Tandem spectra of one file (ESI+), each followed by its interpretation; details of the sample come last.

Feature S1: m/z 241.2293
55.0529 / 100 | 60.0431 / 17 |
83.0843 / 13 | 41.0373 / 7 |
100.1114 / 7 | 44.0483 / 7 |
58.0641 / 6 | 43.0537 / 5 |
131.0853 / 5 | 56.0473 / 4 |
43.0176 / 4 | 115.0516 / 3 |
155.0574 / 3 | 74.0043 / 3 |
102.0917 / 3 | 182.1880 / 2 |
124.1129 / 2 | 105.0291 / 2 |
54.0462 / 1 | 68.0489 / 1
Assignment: Best ion formula, uncertain: C14H29N2O+. Observed at 173 s.
Assigned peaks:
41.0373: C3H5+
43.0537: C3H7+
44.0483: C2H6N+
55.0529: C4H7+
58.0641: C3H8N+
60.0431: C2H6NO+
83.0843: C6H11+
100.1114: C6H14N+
131.0853: C10H11+

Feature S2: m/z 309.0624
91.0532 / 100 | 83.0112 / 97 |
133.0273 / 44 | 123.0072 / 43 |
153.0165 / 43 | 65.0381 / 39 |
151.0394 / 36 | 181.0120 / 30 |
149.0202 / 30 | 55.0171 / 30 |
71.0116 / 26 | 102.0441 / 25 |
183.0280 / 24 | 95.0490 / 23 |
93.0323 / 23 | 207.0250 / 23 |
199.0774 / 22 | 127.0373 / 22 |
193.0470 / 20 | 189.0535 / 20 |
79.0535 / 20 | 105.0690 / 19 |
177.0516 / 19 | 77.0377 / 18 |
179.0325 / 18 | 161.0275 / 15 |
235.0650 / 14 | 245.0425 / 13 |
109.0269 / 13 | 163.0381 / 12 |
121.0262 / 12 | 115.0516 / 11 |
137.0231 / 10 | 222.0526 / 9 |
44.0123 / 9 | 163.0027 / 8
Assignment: Best ion formula, uncertain: C14H13O8+. Observed at 175 s.
Assigned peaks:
55.0171: C3H3O+
65.0381: C5H5+
71.0116: C3H3O2+
77.0377: C6H5+
79.0535: C6H7+
83.0112: C4H3O2+
91.0532: C7H7+
93.0323: C6H5O+
95.0490: C6H7O+
105.0690: C8H9+
109.0269: C6H5O2+
127.0373: C6H7O3+
133.0273: C8H5O2+
137.0231: C7H5O3+
153.0165: C7H5O4+
163.0381: C9H7O3+
179.0325: C9H7O4+
181.0120: C8H5O5+
183.0280: C8H7O5+
189.0535: C11H9O3+
193.0470: C10H9O4+
245.0425: C13H9O5+

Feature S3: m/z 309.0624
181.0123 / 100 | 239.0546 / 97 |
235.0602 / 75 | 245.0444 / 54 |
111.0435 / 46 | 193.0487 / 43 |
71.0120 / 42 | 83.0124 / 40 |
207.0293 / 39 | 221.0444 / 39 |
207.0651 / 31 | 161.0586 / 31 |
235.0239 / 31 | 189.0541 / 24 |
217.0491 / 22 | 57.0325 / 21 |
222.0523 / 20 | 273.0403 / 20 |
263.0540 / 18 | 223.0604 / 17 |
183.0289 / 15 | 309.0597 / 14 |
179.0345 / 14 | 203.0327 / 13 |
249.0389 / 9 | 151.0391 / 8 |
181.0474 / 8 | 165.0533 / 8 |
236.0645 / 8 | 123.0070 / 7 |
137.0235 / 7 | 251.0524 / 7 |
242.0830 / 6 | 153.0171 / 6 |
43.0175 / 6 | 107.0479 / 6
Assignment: Best ion formula, uncertain: C14H13O8+. Observed at 172 s.
Assigned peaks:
43.0175: C2H3O+
57.0325: C3H5O+
71.0120: C3H3O2+
83.0124: C4H3O2+
107.0479: C7H7O+
111.0435: C6H7O2+
153.0171: C7H5O4+
161.0586: C10H9O2+
165.0533: C9H9O3+
181.0123: C8H5O5+
181.0474: C9H9O4+
189.0541: C11H9O3+
193.0487: C10H9O4+
203.0327: C11H7O4+
207.0651: C11H11O4+
217.0491: C12H9O4+
221.0444: C11H9O5+
222.0523: C11H10O5+•
239.0546: C11H11O6+
245.0444: C13H9O5+
249.0389: C12H9O6+
251.0524: C12H11O6+
263.0540: C13H11O6+
309.0597: C14H13O8+ (precursor)

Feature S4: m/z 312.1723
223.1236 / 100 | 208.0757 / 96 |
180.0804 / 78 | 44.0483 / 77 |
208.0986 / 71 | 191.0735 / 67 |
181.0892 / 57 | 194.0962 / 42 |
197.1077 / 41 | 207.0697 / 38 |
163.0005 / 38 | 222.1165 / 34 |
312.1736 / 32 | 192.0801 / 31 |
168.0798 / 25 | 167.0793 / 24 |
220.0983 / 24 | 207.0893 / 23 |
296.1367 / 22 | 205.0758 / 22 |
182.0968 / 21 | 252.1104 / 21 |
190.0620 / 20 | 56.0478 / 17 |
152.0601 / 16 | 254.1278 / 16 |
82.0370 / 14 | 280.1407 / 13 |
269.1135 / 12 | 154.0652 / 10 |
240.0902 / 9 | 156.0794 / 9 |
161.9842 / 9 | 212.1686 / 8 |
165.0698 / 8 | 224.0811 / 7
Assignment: Ion formula C18H22N3O2+; adduct and structure open. Class: Ergoline and derivatives. Observed at 166 s.
Assigned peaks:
44.0483: C2H6N+
152.0601: C12H8+•
154.0652: C11H8N+
156.0794: C11H10N+
165.0698: C13H9+
167.0793: C8H11N2O2+
168.0798: C12H10N+
180.0804: C13H10N+
192.0801: C14H10N+
194.0962: C14H12N+
207.0893: C14H11N2+
208.0757: C14H10NO+
208.0986: C14H12N2+•
220.0983: C15H12N2+•
224.0811: C13H10N3O+
252.1104: C15H14N3O+
254.1278: C15H16N3O+
269.1135: C15H15N3O2+•
296.1367: C17H18N3O2+

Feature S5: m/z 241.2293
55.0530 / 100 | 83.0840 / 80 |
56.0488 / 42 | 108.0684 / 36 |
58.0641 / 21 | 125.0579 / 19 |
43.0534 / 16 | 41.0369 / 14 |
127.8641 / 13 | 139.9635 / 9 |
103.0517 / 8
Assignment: Ion C14H29N2O+, likely [M+H]+ of C14H28N2O; structure open. Observed at 167 s.
Assigned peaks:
43.0534: C3H7+
55.0530: C4H7+
56.0488: C3H6N+
58.0641: C3H8N+
83.0840: C6H11+
Possible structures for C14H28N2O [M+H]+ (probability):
CN(C)CC(CN(C)C)C(=O)C1CCCCC1 (14%)
2,8-bis[(dimethylamino)methyl]cyclooctan-1-one, CN(C)CC1CCCCCC(CN(C)C)C1=O (5%)
not listed (81%)

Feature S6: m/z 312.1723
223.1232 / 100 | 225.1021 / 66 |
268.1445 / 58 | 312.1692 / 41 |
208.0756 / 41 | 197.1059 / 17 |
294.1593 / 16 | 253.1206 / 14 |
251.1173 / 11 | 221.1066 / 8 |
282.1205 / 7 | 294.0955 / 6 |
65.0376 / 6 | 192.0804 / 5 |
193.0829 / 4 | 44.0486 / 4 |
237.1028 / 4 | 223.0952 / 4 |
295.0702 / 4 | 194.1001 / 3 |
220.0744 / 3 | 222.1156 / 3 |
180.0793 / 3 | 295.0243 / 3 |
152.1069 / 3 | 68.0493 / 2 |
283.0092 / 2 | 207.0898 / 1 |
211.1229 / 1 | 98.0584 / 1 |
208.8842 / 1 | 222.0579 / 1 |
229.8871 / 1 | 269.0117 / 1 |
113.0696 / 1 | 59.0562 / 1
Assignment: Ion formula C18H22N3O2+; adduct and structure open. Class: Ergoline and derivatives. Observed at 165 s.
Assigned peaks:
44.0486: C2H6N+
65.0376: C5H5+
192.0804: C14H10N+
197.1059: C13H13N2+
208.0756: C14H10NO+
221.1066: C15H13N2+
225.1021: C14H13N2O+
251.1173: C16H15N2O+
253.1206: C17H17O2+
282.1205: C16H16N3O2+
294.1593: C18H20N3O+
312.1692: C18H22N3O2+ (precursor)

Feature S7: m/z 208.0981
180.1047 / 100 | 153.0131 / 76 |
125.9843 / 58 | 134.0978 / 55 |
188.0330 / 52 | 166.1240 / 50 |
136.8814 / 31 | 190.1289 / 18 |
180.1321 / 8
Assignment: Best ion formula, uncertain: C11H14NO3+. Some main peaks are unassigned, so the spectrum may be mixed. Observed at 174 s.

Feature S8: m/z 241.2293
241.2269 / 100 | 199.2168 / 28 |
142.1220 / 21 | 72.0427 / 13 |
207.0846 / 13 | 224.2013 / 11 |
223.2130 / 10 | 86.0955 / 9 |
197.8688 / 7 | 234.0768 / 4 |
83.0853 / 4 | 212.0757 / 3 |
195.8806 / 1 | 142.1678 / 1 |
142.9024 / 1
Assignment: Best ion formula, uncertain: C14H29N2O+. This scan alone may not settle the call. Observed at 167 s.

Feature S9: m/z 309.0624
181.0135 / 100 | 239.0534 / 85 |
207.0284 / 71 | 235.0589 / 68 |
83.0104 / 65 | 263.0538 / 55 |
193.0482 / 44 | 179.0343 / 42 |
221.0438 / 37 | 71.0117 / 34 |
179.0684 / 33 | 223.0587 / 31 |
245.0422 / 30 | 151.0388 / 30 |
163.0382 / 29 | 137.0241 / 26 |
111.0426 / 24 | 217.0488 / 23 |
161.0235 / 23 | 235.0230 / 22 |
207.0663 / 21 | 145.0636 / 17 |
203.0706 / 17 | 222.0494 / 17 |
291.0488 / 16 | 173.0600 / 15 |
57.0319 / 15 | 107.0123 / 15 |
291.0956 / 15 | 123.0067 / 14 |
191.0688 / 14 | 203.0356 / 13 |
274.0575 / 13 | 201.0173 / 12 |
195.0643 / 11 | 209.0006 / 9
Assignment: Best ion formula, uncertain: C14H13O8+. Observed at 175 s.
Assigned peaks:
71.0117: C3H3O2+
111.0426: C6H7O2+
145.0636: C10H9O+
151.0388: C8H7O3+
163.0382: C9H7O3+
179.0684: C10H11O3+
191.0688: C11H11O3+
193.0482: C10H9O4+
195.0643: C10H11O4+
207.0284: C10H7O5+
217.0488: C12H9O4+
221.0438: C11H9O5+
223.0587: C11H11O5+
235.0230: C11H7O6+
235.0589: C12H11O5+
239.0534: C11H11O6+
245.0422: C13H9O5+
263.0538: C13H11O6+
291.0488: C14H11O7+

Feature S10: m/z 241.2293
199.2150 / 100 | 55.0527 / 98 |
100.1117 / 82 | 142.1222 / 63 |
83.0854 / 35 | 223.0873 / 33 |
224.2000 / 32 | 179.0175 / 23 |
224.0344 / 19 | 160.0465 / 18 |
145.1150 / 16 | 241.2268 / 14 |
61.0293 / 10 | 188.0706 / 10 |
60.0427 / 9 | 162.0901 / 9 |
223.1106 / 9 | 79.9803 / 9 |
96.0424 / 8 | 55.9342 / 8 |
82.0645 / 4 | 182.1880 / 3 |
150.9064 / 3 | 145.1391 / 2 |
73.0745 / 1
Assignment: Ion C14H29N2O+, likely [M+H]+ of C14H28N2O; structure open. This scan alone may not settle the call. Observed at 167 s.
Assigned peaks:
82.0645: C5H8N+
83.0854: C6H11+
100.1117: C6H14N+
142.1222: C8H16NO+
199.2150: C12H27N2+
224.2000: C14H26NO+
241.2268: C14H29N2O+ (precursor)
Possible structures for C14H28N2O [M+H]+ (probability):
CN(C)CC(CN(C)C)C(=O)C1CCCCC1 (10%)
2,8-bis[(dimethylamino)methyl]cyclooctan-1-one, CN(C)CC1CCCCCC(CN(C)C)C1=O (3%)
not listed (87%)

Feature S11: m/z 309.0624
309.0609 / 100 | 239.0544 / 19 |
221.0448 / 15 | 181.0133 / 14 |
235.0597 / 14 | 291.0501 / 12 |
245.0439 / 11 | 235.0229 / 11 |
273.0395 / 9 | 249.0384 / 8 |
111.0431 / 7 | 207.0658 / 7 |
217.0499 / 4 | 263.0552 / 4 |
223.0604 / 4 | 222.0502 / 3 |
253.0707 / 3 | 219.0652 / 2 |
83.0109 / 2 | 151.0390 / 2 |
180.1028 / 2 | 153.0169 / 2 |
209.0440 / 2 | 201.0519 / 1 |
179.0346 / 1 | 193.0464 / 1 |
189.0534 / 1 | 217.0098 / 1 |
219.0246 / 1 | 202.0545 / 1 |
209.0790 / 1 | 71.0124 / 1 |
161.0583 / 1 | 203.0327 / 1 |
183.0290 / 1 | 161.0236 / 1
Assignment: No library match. No formula scored well. Mass differences fit C2H4O2 to 249.0384, CH2O2 + H2O to 245.0439, C2H2O3 to 235.0597. By mass alone: 71.0124 C3H3O2+. Observed at 172 s.

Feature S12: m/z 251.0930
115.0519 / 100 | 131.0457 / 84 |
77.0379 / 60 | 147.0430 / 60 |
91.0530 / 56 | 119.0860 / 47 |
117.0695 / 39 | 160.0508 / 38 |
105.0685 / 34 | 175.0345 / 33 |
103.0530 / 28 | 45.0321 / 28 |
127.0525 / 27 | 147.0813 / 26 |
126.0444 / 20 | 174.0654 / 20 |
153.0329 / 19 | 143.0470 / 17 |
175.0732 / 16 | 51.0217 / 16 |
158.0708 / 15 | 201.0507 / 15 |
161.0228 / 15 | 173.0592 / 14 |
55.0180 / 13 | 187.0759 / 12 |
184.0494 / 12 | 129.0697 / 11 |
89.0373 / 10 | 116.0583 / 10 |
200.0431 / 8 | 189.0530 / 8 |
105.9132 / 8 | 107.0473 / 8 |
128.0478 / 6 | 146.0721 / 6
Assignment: Ion C13H15O5+, likely [M+H]+ of C13H14O5; structure open. Observed at 167 s.
Assigned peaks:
51.0217: C4H3+
55.0180: C3H3O+
77.0379: C6H5+
89.0373: C7H5+
91.0530: C7H7+
103.0530: C8H7+
105.0685: C8H9+
117.0695: C9H9+
127.0525: C10H7+
129.0697: C10H9+
147.0430: C9H7O2+
158.0708: C11H10O+•
160.0508: C10H8O2+•
161.0228: C9H5O3+
173.0592: C11H9O2+
174.0654: C11H10O2+•
175.0732: C11H11O2+
189.0530: C11H9O3+

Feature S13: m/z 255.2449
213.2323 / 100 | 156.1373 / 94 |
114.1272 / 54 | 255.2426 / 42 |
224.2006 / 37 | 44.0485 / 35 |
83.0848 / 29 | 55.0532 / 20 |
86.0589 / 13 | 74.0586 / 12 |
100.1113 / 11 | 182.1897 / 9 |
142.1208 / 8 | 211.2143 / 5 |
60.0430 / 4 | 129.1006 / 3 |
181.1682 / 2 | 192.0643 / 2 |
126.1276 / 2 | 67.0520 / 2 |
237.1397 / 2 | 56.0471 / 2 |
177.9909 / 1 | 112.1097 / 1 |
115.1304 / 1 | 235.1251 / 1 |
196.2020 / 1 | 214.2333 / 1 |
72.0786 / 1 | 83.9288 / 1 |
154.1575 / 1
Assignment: Ion C15H31N2O+, likely [M+H]+ of C15H30N2O; structure open. Observed at 174 s.
Assigned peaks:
44.0485: C2H6N+
55.0532: C4H7+
74.0586: C3H8NO+
83.0848: C6H11+
86.0589: C4H8NO+
100.1113: C6H14N+
114.1272: C7H16N+
142.1208: C8H16NO+
156.1373: C9H18NO+
182.1897: C12H24N+
211.2143: C13H27N2+
213.2323: C13H29N2+
224.2006: C14H26NO+
255.2426: C15H31N2O+ (precursor)

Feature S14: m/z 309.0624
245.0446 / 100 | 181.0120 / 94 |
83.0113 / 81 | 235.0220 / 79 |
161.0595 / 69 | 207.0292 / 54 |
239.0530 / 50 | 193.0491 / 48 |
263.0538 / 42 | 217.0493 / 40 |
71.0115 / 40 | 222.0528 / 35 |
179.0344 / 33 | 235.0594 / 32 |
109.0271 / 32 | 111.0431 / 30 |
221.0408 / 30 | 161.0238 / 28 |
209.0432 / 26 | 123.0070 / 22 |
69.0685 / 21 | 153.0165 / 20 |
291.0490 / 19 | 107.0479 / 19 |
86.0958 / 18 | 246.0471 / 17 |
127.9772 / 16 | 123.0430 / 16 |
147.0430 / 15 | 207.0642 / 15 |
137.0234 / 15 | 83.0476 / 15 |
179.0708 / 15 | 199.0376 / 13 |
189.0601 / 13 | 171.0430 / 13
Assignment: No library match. No formula scored well. Mass differences fit H2O to 291.0490, CH2O2 to 263.0538, C2H2O3 to 235.0594. By mass alone: 86.0958 C5H12N+, 71.0115 C3H3O2+, 69.0685 C5H9+. Commonly read as 86.0958 (leucine or isoleucine immonium), though other structures fit. Observed at 170 s.

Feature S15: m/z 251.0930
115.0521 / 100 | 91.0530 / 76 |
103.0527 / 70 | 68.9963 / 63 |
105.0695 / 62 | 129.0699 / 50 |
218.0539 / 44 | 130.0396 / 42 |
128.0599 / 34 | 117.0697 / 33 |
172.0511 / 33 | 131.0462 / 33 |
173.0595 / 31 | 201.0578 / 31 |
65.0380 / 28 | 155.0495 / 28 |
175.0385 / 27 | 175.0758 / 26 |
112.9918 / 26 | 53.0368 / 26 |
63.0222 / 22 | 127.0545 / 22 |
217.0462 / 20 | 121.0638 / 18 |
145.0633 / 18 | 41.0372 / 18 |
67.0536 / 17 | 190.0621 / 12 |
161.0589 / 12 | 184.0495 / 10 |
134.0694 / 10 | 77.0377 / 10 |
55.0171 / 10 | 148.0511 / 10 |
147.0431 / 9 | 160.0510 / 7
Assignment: Ion C13H15O5+, likely [M+H]+ of C13H14O5; structure open. Observed at 168 s.
Assigned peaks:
55.0171: C3H3O+
63.0222: C5H3+
65.0380: C5H5+
67.0536: C5H7+
68.9963: C3HO2+
77.0377: C6H5+
91.0530: C7H7+
103.0527: C8H7+
105.0695: C8H9+
117.0697: C9H9+
121.0638: C8H9O+
129.0699: C10H9+
130.0396: C9H6O+•
145.0633: C10H9O+
147.0431: C9H7O2+
161.0589: C10H9O2+
172.0511: C11H8O2+•
173.0595: C11H9O2+
175.0385: C10H7O3+
184.0495: C12H8O2+•
190.0621: C11H10O3+•

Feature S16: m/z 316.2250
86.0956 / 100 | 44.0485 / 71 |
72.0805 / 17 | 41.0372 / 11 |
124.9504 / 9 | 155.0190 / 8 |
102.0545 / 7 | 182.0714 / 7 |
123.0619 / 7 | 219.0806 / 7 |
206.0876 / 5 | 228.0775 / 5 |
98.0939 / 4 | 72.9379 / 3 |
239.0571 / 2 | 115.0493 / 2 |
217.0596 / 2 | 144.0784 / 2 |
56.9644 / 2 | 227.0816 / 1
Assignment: Ion C15H30N3O4+, likely [M+H]+ of C15H29N3O4; structure open. This scan alone may not settle the call. Observed at 169 s.
Assigned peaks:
44.0485: C2H6N+
72.0805: C4H10N+
86.0956: C5H12N+
102.0545: C4H8NO2+
Possible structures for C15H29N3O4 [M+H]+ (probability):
Leu-Ala-Leu, CC(C)CC(N)C(=O)NC(C)C(=O)NC(CC(C)C)C(=O)O (12%)
not listed (88%)

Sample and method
Source: Aspergillus parvulus
Mass spectrometer: 6545 Q-TOF LC/MS
Study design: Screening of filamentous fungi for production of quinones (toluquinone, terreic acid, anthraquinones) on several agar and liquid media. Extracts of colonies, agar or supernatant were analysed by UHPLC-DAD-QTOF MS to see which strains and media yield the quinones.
Sample metadata: medium: malt extract autolysate agar (Oxoid); setting: agar plate screening; strain: IBT 22039
Project: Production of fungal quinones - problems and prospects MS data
